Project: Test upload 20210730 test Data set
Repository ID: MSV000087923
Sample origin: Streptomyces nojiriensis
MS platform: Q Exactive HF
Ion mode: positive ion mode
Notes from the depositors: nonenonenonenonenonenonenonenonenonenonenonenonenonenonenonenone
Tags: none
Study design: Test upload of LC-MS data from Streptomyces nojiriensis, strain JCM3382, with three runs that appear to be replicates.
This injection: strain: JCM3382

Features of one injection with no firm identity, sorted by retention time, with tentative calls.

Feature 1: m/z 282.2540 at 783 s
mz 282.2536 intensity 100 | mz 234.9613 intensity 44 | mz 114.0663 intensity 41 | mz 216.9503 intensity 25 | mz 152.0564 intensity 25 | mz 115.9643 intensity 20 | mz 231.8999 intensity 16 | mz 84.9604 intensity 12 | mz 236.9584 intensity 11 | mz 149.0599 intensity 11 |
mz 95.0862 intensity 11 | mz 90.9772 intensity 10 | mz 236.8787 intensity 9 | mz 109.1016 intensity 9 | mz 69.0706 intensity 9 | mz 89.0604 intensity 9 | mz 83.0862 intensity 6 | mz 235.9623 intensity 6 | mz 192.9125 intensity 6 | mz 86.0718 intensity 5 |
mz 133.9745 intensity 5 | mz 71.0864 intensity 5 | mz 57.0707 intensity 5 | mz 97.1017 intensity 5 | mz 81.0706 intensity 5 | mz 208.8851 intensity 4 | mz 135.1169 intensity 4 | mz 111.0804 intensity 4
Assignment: Low-mass fragments fit 135.1169 C10H15+, 114.0663 C4H8N3O+, 111.0804 C7H11O+, 109.1016 C8H13+, 97.1017 C7H13+, 95.0862 C7H11+, 86.0718 C3H8N3+.

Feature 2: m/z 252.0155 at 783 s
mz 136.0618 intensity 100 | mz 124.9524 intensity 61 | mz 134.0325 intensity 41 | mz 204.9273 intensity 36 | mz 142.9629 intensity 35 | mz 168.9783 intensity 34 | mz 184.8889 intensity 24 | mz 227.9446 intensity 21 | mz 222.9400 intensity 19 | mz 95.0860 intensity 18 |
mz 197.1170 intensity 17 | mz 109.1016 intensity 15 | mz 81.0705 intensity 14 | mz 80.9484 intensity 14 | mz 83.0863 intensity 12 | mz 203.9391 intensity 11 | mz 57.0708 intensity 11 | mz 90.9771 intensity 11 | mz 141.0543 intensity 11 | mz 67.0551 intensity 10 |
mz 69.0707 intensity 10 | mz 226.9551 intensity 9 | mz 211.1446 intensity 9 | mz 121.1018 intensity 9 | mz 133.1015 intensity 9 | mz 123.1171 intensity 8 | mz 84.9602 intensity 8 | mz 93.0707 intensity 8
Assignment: Unassigned.

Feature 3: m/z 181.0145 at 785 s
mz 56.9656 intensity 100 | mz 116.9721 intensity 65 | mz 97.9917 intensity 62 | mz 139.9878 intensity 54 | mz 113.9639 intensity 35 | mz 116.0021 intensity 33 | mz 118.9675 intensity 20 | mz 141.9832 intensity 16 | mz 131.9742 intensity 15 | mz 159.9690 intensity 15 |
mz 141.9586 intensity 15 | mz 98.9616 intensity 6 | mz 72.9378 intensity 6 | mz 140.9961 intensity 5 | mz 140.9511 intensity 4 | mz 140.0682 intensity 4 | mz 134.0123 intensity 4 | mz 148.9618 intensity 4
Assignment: Likely inorganic or metal-containing ion. Confidence 0.80.

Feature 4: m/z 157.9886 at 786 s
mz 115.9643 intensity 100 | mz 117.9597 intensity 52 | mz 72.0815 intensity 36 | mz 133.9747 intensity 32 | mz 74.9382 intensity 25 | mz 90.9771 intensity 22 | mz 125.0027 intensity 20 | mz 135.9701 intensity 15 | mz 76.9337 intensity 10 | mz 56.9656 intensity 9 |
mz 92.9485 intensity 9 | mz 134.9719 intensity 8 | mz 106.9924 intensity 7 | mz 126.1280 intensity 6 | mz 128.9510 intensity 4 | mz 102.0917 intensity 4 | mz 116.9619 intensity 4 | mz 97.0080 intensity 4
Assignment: Likely inorganic or metal-containing ion. Confidence 0.80.

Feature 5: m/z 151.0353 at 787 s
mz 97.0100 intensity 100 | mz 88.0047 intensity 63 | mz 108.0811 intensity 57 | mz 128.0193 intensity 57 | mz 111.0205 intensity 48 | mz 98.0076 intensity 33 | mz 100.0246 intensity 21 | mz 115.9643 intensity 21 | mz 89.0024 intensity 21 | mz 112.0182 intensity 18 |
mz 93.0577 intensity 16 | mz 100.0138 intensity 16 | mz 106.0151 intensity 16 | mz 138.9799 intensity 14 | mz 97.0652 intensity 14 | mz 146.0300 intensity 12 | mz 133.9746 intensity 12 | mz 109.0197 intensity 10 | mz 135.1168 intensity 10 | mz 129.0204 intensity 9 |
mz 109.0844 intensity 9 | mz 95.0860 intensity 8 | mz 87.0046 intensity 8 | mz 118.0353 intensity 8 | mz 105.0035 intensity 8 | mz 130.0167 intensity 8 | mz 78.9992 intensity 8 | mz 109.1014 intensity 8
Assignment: Neutral losses: CH3NO to 106.0151.

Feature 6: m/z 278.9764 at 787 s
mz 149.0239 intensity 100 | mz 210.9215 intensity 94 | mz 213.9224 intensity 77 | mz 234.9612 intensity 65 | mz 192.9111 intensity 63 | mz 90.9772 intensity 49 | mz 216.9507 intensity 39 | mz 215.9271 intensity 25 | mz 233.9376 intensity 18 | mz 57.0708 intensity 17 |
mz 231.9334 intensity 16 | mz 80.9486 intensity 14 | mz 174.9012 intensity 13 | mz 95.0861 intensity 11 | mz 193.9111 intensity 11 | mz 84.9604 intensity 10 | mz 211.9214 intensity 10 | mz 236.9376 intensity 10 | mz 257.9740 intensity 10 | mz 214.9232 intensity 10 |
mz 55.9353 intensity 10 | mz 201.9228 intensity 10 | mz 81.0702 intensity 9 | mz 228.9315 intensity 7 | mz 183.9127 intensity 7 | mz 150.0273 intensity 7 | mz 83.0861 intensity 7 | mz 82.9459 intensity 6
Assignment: Likely inorganic or metal-containing ion. Confidence 0.80.

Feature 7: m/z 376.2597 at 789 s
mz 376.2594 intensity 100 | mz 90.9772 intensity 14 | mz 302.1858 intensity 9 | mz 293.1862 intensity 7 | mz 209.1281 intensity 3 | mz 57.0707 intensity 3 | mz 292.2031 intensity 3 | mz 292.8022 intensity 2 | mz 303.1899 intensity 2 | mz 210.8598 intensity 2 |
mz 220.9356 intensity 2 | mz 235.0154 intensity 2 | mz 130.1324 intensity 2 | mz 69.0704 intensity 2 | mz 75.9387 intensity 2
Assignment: Tentative composition C21H34N3O3+.

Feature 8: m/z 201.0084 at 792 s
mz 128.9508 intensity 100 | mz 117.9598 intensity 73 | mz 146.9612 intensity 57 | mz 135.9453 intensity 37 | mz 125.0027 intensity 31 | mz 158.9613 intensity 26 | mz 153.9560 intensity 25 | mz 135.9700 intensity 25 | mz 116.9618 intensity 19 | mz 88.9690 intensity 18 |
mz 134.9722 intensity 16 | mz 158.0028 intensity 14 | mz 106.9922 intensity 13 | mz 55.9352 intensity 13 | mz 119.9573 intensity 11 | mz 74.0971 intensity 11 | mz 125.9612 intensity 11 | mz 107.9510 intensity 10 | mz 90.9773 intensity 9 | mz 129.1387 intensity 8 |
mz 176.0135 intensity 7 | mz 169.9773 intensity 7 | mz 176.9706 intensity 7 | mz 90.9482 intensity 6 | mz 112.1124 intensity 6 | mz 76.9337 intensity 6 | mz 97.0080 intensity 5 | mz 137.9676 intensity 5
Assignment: Likely inorganic or metal-containing ion. Confidence 0.80.

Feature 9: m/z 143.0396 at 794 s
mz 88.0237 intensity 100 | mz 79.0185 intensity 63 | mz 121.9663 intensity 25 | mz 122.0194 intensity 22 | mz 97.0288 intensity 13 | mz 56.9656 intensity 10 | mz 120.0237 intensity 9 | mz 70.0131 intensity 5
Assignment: No annotation.

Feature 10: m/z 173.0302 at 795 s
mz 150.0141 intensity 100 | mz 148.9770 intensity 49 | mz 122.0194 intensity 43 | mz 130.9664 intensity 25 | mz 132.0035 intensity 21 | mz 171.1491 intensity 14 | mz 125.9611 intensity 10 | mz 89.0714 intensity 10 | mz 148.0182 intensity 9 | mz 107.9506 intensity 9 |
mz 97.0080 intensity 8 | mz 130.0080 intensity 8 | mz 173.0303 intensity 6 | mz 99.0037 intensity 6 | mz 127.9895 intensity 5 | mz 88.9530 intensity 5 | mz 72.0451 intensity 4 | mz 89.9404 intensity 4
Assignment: Not annotated.

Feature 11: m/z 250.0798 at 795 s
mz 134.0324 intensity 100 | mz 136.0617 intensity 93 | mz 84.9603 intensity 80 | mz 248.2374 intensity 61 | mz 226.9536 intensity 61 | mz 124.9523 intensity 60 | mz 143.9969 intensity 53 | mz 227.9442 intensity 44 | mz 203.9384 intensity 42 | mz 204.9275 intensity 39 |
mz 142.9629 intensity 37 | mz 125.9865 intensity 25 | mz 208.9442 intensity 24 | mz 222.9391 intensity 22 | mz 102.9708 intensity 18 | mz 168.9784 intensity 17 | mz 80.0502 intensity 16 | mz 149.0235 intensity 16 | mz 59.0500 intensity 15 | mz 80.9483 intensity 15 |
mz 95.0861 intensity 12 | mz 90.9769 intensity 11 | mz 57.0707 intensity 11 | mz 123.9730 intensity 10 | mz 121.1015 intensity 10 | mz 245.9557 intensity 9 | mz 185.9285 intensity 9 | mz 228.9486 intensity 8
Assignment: Unknown.

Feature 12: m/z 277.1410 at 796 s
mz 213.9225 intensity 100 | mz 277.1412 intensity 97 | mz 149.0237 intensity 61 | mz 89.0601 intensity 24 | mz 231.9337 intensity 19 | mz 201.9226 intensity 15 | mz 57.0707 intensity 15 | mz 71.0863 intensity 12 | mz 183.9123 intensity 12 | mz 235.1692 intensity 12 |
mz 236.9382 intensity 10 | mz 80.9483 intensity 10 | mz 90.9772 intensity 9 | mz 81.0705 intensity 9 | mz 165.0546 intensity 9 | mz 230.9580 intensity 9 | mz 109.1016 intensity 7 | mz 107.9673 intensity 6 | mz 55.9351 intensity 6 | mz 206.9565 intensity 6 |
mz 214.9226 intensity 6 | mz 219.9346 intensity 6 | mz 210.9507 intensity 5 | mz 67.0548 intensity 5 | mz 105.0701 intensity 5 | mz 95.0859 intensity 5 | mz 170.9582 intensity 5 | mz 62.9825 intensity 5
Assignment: Low-mass fragments fit 109.1016 C8H13+, 105.0701 C8H9+, 89.0601 C4H9O2+, 81.0705 C6H9+, 67.0548 C5H7+. Often a marker: 89.0601 (polyethylene glycol unit); isomers are possible.

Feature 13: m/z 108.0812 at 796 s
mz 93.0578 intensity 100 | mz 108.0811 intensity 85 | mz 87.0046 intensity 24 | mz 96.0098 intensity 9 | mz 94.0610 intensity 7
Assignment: [M+H]+ of C7H9N; probably N-Methylaniline, CNc1ccccc1 or a near isomer. Confidence 0.83.
Peaks:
- 108.0811 C7H10N+ (precursor)
- 93.0578 C6H7N+•
Ranked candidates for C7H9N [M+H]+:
- N-Methylaniline, CNc1ccccc1: 29%
- other: 71%

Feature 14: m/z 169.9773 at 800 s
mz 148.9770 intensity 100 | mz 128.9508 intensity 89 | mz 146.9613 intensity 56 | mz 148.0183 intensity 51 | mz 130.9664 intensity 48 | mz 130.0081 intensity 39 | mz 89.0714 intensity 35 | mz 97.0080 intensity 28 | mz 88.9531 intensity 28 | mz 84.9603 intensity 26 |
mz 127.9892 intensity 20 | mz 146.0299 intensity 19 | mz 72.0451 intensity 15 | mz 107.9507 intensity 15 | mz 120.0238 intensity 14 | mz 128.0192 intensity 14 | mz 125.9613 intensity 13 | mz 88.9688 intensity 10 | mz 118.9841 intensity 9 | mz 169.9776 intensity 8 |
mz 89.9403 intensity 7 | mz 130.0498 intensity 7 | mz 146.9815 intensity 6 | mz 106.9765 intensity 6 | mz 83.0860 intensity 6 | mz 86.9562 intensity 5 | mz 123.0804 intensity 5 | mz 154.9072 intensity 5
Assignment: Likely inorganic or metal-containing ion. A better scan would help confirm this. Confidence 0.78.

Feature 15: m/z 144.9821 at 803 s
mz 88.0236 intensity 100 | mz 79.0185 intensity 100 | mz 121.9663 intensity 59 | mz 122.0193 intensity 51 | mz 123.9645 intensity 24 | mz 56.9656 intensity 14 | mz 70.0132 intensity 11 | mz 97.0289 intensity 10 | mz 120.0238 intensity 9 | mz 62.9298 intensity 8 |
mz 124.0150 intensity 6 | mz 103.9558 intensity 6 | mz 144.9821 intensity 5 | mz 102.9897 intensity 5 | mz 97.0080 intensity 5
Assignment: No annotation.

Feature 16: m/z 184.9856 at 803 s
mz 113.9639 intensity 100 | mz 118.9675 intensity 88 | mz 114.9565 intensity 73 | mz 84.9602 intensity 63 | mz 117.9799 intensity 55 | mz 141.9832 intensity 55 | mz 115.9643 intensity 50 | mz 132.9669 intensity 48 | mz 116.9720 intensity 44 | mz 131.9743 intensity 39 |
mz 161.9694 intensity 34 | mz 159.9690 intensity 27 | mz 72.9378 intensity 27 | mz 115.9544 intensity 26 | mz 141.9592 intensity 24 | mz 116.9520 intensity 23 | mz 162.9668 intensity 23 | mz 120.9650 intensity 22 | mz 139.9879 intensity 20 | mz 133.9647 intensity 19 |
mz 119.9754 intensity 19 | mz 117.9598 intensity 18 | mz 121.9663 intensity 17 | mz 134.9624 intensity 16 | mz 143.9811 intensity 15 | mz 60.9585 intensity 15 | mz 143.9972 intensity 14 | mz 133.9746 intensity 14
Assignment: Likely inorganic or metal-containing ion. Confidence 0.80.

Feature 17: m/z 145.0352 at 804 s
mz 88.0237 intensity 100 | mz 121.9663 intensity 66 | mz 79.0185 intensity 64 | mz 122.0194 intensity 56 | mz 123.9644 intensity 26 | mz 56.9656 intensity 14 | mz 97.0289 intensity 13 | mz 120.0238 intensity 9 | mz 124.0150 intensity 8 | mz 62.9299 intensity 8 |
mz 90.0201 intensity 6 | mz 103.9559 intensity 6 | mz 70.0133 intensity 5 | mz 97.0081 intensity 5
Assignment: Unknown.

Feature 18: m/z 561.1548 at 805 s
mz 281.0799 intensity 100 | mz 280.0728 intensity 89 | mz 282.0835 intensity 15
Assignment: Tentative composition C34H25O8+.

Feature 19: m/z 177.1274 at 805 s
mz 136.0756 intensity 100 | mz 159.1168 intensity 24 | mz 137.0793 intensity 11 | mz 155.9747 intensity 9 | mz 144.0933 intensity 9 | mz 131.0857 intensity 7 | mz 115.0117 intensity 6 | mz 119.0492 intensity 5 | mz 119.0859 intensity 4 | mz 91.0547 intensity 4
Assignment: Likely formula C12H16O ([M+H]+, ion C12H17O+). Some main peaks are unassigned, so the spectrum may be mixed.
